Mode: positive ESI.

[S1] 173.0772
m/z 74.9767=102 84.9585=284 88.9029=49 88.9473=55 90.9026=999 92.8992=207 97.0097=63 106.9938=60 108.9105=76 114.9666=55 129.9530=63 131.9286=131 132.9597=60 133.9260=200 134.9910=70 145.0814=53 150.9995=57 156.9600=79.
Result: Reads as inorganic or metal-containing ion. A better scan would help confirm this. (p = 0.76). Retention time: 4.8 min.

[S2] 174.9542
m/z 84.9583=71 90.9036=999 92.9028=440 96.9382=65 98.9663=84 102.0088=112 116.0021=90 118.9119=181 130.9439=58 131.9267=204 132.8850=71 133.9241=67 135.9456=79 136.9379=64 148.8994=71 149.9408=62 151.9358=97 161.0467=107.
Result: Reads as inorganic or metal-containing ion. (p = 0.65). Retention time: 5.6 min.

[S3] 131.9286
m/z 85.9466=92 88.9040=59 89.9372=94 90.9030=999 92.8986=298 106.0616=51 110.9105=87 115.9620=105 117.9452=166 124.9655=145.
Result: Reads as inorganic or metal-containing ion. (p = 0.80). Retention time: 6.0 min.

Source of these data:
Instrument: maXis
Study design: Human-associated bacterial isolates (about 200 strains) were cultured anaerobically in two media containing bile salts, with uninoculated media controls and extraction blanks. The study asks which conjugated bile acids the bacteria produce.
Run type: blank
Method: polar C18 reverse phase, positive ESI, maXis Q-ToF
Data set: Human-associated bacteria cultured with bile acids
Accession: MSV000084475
